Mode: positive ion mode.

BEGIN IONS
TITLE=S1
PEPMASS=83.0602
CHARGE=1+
55.0546 14
56.0500 100 C3H6N+ loss of HCN
END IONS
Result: Ion C4H7N2+, likely [M+H]+ of C4H6N2; structure open. A better scan would help confirm this. Estimated probability 0.90. Eluted at 1178 s. Collision energy 53.
Structure candidates for C4H6N2 [M+H]+, most likely first: Fomepizole, Cc1cn[nH]c1 34%; 4-methylimidazole, Cc1cnc[nH]1 6%; none of these 60%

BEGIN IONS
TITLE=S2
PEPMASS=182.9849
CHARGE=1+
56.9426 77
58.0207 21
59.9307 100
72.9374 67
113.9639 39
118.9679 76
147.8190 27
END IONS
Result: Likely inorganic or metal-containing ion. Estimated probability 0.80. Eluted at 1178 s. Collision energy 53.

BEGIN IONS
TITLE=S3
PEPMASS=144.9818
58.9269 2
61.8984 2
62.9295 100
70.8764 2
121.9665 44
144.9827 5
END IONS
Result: Likely inorganic or metal-containing ion. Estimated probability 0.65. Eluted at 1179 s. Collision energy 53.

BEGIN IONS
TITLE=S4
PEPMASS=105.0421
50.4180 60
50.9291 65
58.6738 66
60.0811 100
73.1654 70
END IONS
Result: The ion is C4H6N2Na+. Another ion of the same compound would help confirm this. Eluted at 1179 s. Collision energy 53.

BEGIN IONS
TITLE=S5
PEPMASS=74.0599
54.1940 9
56.0499 100 C3H6N+ loss of H2O
57.0340 40 C3H5O+ loss of NH3
57.0704 96
67.7051 11
71.3473 10
74.0602 96 C3H8NO+ (precursor)
END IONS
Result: Ion C3H8NO+, likely [M+H]+ of C3H7NO; structure open. Estimated probability 0.89. The spectrum may be mixed. Eluted at 1179 s. Collision energy 53.
Structure candidates for C3H7NO [M+H]+, most likely first: Aminoacetone, CC(=O)CN 51%; none of these 49%

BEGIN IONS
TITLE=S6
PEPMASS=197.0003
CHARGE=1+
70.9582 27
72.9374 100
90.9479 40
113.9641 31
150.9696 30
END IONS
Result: Likely inorganic or metal-containing ion. Estimated probability 0.80. Eluted at 1179 s. Collision energy 53.

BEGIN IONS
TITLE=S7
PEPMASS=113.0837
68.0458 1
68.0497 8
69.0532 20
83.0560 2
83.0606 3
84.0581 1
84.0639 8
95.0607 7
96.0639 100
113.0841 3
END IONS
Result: No annotation. The spectrum may be mixed. Eluted at 1179 s. Collision energy 53.

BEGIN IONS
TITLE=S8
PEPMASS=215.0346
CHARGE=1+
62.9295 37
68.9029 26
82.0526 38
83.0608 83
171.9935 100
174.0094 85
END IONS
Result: Likely copper adduct ion: CuC7H12N4+. Estimated probability 0.59. Eluted at 1179 s. Collision energy 53.

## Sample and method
Organism: Rattus norvegicus
Mass spectrometer: Thermo Q Exactive Orbitrap
Time: 3 weeks treatment
Treatment: vehicle (saline)
Health: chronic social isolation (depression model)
Material: serum
Sample: group: Chronic social isolation; chromatography: HILIC; SeQuant ZIC-HILIC (150 x 2.1mm,5um)
Dataset: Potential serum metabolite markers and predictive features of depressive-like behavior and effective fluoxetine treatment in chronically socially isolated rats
